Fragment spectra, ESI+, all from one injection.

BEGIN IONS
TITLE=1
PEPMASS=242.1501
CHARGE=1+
70.066 999 C4H8N+
72.081 142 C4H10N+
74.097 76 C4H12N+
84.081 89 C5H10N+
86.060 400 C4H8NO+
86.096 148 C5H12N+
98.060 92 C5H8NO+
98.096 60 C6H12N+
100.076 100 C5H10NO+
112.076 162 C6H10NO+
115.087 103 C5H11N2O+
116.071 83 C5H10NO2+
126.055 179 C6H8NO2+
126.091 51 C7H12NO+
127.087 77 C6H11N2O+
129.103 465 C6H13N2O+
140.071 86 C7H10NO2+
141.103 50 C7H13N2O+
143.082 111 C6H11N2O2+ loss of C5H9NO
145.134 70 C7H17N2O+ loss of C4H3NO2
171.077 75 C7H11N2O3+ loss of C4H9N
183.150 237 C10H19N2O+ loss of CHNO2
196.146 43
197.093 403 C9H13N2O3+ loss of C2H7N
197.129 51 C10H17N2O2+ loss of CH3NO
197.164 62
225.160 532
242.150 80 precursor
END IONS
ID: Ion formula probably C11H20N3O3+. Estimated probability 0.75. Elutes at 38 s.

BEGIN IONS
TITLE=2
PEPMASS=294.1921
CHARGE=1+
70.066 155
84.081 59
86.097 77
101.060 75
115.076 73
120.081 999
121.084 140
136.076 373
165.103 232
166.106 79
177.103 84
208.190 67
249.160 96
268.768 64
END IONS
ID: Tentative formulas, best first: C13H28NO6+ 0.14. Fragments with one fitting formula: 165.103 C9H13N2O+, 115.076 C6H11O2+, 101.060 C5H9O2+, 86.097 C5H12N+, 84.081 C5H10N+, 70.066 C4H8N+. Possible markers: 70.066 (proline immonium). Elutes at 49 s.

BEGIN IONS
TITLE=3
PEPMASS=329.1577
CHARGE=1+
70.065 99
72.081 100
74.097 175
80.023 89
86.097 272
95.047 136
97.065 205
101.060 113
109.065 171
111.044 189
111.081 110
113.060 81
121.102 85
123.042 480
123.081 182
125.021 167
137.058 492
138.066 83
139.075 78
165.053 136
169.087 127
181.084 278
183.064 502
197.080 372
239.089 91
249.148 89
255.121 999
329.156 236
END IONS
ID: Fragments with one fitting formula: 138.066 C6H8N3O+, 121.102 C9H13+, 113.060 C6H9O2+, 111.081 C7H11O+, 111.044 C6H7O2+, 109.065 C7H9O+, 101.060 C5H9O2+, 97.065 C6H9O+, 86.097 C5H12N+, 74.097 C4H12N+, 72.081 C4H10N+, 70.065 C4H8N+. Possible markers: 86.097 (leucine or isoleucine immonium). Elutes at 173 s.

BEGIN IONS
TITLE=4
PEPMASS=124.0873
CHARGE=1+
55.935 160
67.055 232 C5H7+ loss of CH3N3
79.055 424
80.050 168 C5H6N+ loss of CH4N2
80.885 135
81.045 770 C4H5N2+ loss of C2H5N
82.065 633 C5H8N+ loss of CH2N2
83.061 221 C4H7N2+ loss of C2H3N
96.064 129
96.081 162
97.076 331 C5H9N2+ loss of HCN
124.085 999
END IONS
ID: Ion C6H10N3+, likely [M+H]+ of C6H9N3; structure open. Estimated probability 0.74. Elutes at 34 s.

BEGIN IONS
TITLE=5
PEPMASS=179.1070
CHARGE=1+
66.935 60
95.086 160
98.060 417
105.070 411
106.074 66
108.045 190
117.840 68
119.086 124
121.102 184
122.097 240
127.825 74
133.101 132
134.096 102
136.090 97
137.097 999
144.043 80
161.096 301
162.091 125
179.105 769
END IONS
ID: Precursor loses H2O to 161.096, C2H2O to 137.097, CH2O2 to 133.101, C2H4O2 to 119.086. Fragments with one fitting formula: 137.097 C9H13O+, 134.096 C9H12N+, 133.101 C10H13+, 122.097 C8H12N+, 121.102 C9H13+, 119.086 C9H11+, 108.045 C6H6NO+, 105.070 C8H9+, 95.086 C7H11+. Elutes at 197 s.

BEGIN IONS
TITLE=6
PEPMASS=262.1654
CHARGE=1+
70.065 370
73.085 69
74.097 107
84.045 64
86.097 115
101.060 443 C5H9O2+
109.065 321 C7H9O+
111.045 86 C6H7O2+
121.076 57
121.102 58 C9H13+
123.081 119
123.092 103
127.086 67
128.071 77
142.086 73
167.071 83 C9H11O3+ loss of C3H13NO2
167.118 138
169.086 999 C9H13O3+ loss of C3H11NO2
197.128 66
199.108 73
204.150 67
227.129 71 C12H19O4+ loss of H2O + NH3
246.125 70
END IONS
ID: Ion formula probably C12H24NO5+. Estimated probability 0.86. Elutes at 40 s.

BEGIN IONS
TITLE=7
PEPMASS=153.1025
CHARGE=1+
51.940 93
56.050 94 C3H6N+ loss of C5H7NO
67.055 115 C5H7+ loss of C3H6N2O
70.066 729 C4H8N+ loss of C4H5NO
81.034 99 C5H5O+ loss of C3H8N2
82.065 231 C5H8N+ loss of C3H5NO
83.930 128
84.045 98 C4H6NO+ loss of C4H7N
84.081 135 C5H10N+ loss of C3H3NO
85.945 98
95.086 234 C7H11+ loss of CH2N2O
96.045 118 C5H6NO+ loss of C3H7N
97.065 115 C6H9O+ loss of C2H4N2
109.065 125 C7H9O+ loss of CH4N2
109.076 896 C6H9N2+ loss of C2H4O
110.060 999 C6H8NO+ loss of C2H5N
112.076 170 C6H10NO+ loss of C2H3N
113.072 82 C5H9N2O+ loss of C3H4
113.964 109
114.055 255
126.092 163 C7H12NO+ loss of HCN
127.087 414 C6H11N2O+ loss of C2H2
131.951 88
136.076 282 C8H10NO+ loss of NH3
137.060 113
137.097 122
138.055 294
138.092 433
END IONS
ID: The ion is C8H13N2O+. This scan alone may not settle the call. Estimated probability 0.96. Elutes at 37 s.

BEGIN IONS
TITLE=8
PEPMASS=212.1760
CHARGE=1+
58.066 8 C3H8N+
70.065 23 C4H8N+
72.081 17 C4H10N+
88.076 9 C4H10NO+
98.097 11 C6H12N+
104.945 8
105.034 33 C7H5O+
106.037 15
107.086 10 C8H11+
108.081 8 C7H10N+
109.065 32 C7H9O+
125.108 124 C7H13N2+ loss of C4H9NO
142.134 110 C7H16N3+ loss of C4H6O
149.060 71
150.063 28
152.071 9
153.092 14
167.119 12 C9H15N2O+ loss of C2H7N
167.153 15
169.134 14 C9H17N2O+ loss of C2H5N
180.066 11
194.166 20 C11H20N3+ loss of H2O
212.176 999 precursor
END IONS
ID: Ion formula probably C11H22N3O+. This scan alone may not settle the call. Estimated probability 0.74. Elutes at 98 s.

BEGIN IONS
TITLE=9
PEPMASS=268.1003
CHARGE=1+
95.085 30
97.065 28
105.034 30
109.065 25
111.080 48 C7H11O+
113.060 37
121.101 48 C9H13+
123.043 44
123.081 115
125.060 29
136.076 173 C8H10NO+
153.055 26
162.091 49 C10H12NO+
163.075 32
165.091 29
167.108 34
169.086 35
174.092 30
179.105 35
190.070 35
190.086 57
203.096 28
208.078 61
209.118 71 C12H17O3+ loss of CHNS
218.063 64 C12H12NOS+ loss of CH6O2
236.074 999 C12H14NO2S+ loss of CH4O
237.077 88
268.100 89 precursor
END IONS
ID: Ion C13H18NO3S+, likely [M+H]+ of C13H17NO3S; structure open. Estimated probability 0.75. Elutes at 251 s.

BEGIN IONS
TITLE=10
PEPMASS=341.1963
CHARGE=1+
59.050 118 C3H7O+
67.054 64 C5H7+
79.054 103 C6H7+
81.070 71 C6H9+
95.086 307 C7H11+
97.065 999 C6H9O+
99.044 385 C5H7O2+
101.060 304 C5H9O2+
107.086 116 C8H11+
109.065 266 C7H9O+
109.102 198 C8H13+
111.044 99 C6H7O2+
111.081 117 C7H11O+
113.060 94 C6H9O2+
115.075 209 C6H11O2+
117.901 65
121.101 255 C9H13+
123.042 77
123.081 622
135.118 63 C10H15+
137.097 199 C9H13O+
139.076 107 C8H11O2+
139.112 77 C9H15O+
153.091 111 C9H13O2+
163.112 117 C11H15O+
169.086 189 C9H13O3+
179.107 74 C11H15O2+
209.079 154
END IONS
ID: Ion formula probably C18H29O6+. Estimated probability 0.80. Elutes at 230 s.

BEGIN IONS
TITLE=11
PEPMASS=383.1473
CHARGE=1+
59.049 41 C3H7O+
81.070 42 C6H9+
85.029 38 C4H5O2+
92.900 35
95.086 59 C7H11+
97.065 106 C6H9O+
99.044 36 C5H7O2+
101.060 58 C5H9O2+
109.065 39 C7H9O+
109.101 32 C8H13+
114.039 33
123.042 82 C5H8NaO2+
123.081 135
131.071 61 C6H11O3+
137.098 36
139.112 44 C9H15O+
143.152 39
169.086 50 C9H13O3+
177.091 43 C11H13O2+
217.086 69 C13H13O3+
234.050 643 C10H11NaO5+•
234.072 58
378.054 48
383.146 999 precursor
END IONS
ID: Ion formula probably C20H24NaO6+. This scan alone may not settle the call. Estimated probability 0.71. Elutes at 297 s.

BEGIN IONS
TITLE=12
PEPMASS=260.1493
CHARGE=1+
57.034 133 C3H5O+
59.050 66 C3H7O+
81.070 69 C6H9+
83.049 69 C5H7O+
95.086 96 C7H11+
96.045 145
97.065 154 C6H9O+
99.081 407 C6H11O+
101.060 520 C5H9O2+
109.065 304 C7H9O+
109.101 73 C8H13+
111.044 81 C6H7O2+
111.081 90 C7H11O+
113.060 247 C6H9O2+
121.101 92 C9H13+
123.080 231
125.060 92 C7H9O2+
127.076 339 C7H11O2+
135.081 73 C9H11O+
139.112 122 C9H15O+
149.096 71 C10H13O+
163.112 75 C11H15O+ loss of CH7NO4
166.096 67
167.106 107 C10H15O2+ loss of C2H7NO3
169.086 999 C9H13O3+ loss of C3H9NO2
170.090 75
227.128 140
244.096 67
END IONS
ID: Ion C12H22NO5+, likely [M+NH4]+ of C12H18O5; structure open. Estimated probability 0.70. Elutes at 209 s.

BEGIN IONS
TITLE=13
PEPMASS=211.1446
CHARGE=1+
70.066 386 C4H8N+
72.081 162 C4H10N+
83.049 117 C5H7O+
85.029 93 C4H5O2+
86.097 466 C5H12N+
98.060 137 C5H8NO+
105.034 376 C7H5O+
107.086 101 C8H11+
109.065 280 C7H9O+
109.102 94 C8H13+
111.044 164 C6H7O2+
111.081 84 C7H11O+
115.087 231 C5H11N2O+ loss of C6H8O
119.086 106 C9H11+ loss of C2H8N2O2
123.081 283
123.117 114 C9H15+ loss of C2H4N2O2
135.045 171
147.117 223
149.060 702
151.076 510 C9H11O2+ loss of C2H8N2
151.112 552 C10H15O+ loss of CH4N2O
153.055 190
153.091 117 C9H13O2+ loss of C2H6N2
165.091 196 C10H13O2+ loss of CH6N2
175.112 131
183.150 103 C10H19N2O+ loss of CO
193.123 87
211.145 999 precursor
END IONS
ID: Ion C11H19N2O2+, likely [M+H]+ of C11H18N2O2; structure open. Estimated probability 0.97. Elutes at 153 s.

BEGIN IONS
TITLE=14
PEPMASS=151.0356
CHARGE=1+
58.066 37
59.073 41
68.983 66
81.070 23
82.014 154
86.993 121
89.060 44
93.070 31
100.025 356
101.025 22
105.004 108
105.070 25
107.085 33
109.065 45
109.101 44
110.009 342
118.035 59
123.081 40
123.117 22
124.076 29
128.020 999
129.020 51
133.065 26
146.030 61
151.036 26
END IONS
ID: Probably not a sample metabolite as such: magnesium adduct ion, MgC5H7N2O2+. Estimated probability 0.79. Elutes at 206 s.

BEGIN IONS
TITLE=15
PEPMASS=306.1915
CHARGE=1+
55.055 119 C4H7+
57.034 79 C3H5O+
59.050 144 C3H7O+
67.055 134 C5H7+
69.034 87 C4H5O+
69.070 111 C5H9+
71.050 80 C4H7O+
79.054 72 C6H7+
81.070 55 C6H9+
83.049 54 C5H7O+
85.065 195 C5H9O+
93.070 58 C7H9+
95.049 71 C6H7O+
95.086 149 C7H11+
96.044 66
97.065 442 C6H9O+
98.036 58
99.044 85 C5H7O2+
99.081 56 C6H11O+
101.060 207 C5H9O2+
109.065 58 C7H9O+
111.081 136 C7H11O+
113.060 999 C6H9O2+
114.064 80
115.076 60 C6H11O2+
121.102 53 C9H13+
123.081 143
131.071 109 C6H11O3+
END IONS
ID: Ion C14H28NO6+, likely [M+NH4]+ of C14H24O6; structure open. Estimated probability 0.77. Elutes at 218 s.

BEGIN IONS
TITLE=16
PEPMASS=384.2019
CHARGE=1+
97.065 38
99.044 35
113.023 45 C5H5O3+
121.101 27
123.081 76
125.060 203 C7H9O2+
137.058 33
151.039 32
167.107 61 C10H15O2+
169.086 50 C9H13O3+
179.105 28
193.087 999 C11H13O3+
194.090 66
198.205 32
233.117 158 C14H17O3+
237.076 63 C12H13O5+
261.114 66
END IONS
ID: Ion C19H30NO7+, likely [M+NH4]+ of C19H26O7; structure open. Estimated probability 0.72. Elutes at 251 s.

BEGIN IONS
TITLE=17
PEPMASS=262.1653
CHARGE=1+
53.065 42
54.919 37
62.985 49
70.066 173
97.065 71 C6H9O+
101.060 424 C5H9O2+
107.049 56 C7H7O+
108.016 46
109.065 271 C7H9O+
111.044 58 C6H7O2+
121.102 60 C9H13+
123.081 169
136.076 48
139.076 71 C8H11O2+
169.086 999 C9H13O3+ loss of C3H11NO2
170.090 69
191.108 80 C12H15O2+ loss of H9NO3
197.128 358
198.132 160
209.079 50
233.128 61
END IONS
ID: Ion formula probably C12H24NO5+. Estimated probability 0.62. Elutes at 88 s.

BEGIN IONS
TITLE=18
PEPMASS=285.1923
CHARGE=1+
70.066 999 C4H8N+
72.081 119 C4H10N+
84.081 128 C5H10N+
86.060 84 C4H8NO+
86.097 318 C5H12N+
89.071 78 C3H9N2O+
94.029 83 C5H4NO+
98.060 190 C5H8NO+
112.076 235 C6H10NO+
115.087 540 C5H11N2O+
116.071 85 C5H10NO2+
126.055 112 C6H8NO2+
127.087 604 C6H11N2O+
129.103 537 C6H13N2O+
140.071 206 C7H10NO2+
141.103 67 C7H13N2O+
143.118 82 C7H15N2O+
151.050 331 C7H7N2O2+
152.053 63
153.139 91 C9H17N2+
155.082 644 C7H11N2O2+
172.108 180 C7H14N3O2+
186.124 89 C8H16N3O2+ loss of C5H9NO
187.109 64 C8H15N2O3+ loss of C5H10N2
195.113 63 C10H15N2O2+ loss of C3H10N2O
209.092 70
222.124 459 C11H16N3O2+ loss of C2H9NO
240.135 175 C11H18N3O3+ loss of C2H7N
END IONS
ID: Ion C13H25N4O3+, likely [M+H]+ of C13H24N4O3; structure open. Estimated probability 0.90. Elutes at 37 s.

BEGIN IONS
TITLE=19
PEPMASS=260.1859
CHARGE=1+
57.034 245 C3H5O+
59.050 104 C3H7O+
81.070 121 C6H9+
83.049 95 C5H7O+
85.029 116 C4H5O2+
85.065 93 C5H9O+
96.044 102
97.065 287 C6H9O+
98.060 104
99.044 119 C5H7O2+
99.081 916 C6H11O+
101.060 577 C5H9O2+
109.065 409 C7H9O+
111.044 96 C6H7O2+
111.081 184 C7H11O+
113.060 535 C6H9O2+
115.075 107 C6H11O2+
121.101 213 C9H13+
123.081 272
125.060 112 C7H9O2+
125.097 118 C8H13O+
127.076 805 C7H11O2+
139.112 93 C9H15O+
167.107 130 C10H15O2+ loss of C3H11NO2
169.086 999
181.123 108 C11H17O2+ loss of C2H9NO2
191.106 90
227.128 128
END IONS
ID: Ion C13H26NO4+, likely [M+NH4]+ of C13H22O4; structure open. Estimated probability 0.94. Elutes at 190 s.

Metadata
Sample origin: Homo sapiens
Mass spectrometer: Q Exactive
Preparation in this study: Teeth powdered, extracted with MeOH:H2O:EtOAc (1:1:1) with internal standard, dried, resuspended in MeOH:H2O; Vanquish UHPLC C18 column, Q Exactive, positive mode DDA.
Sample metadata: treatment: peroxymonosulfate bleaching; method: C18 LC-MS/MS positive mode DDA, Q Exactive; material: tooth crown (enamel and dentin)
Title: phase 3 300 human teeth samples
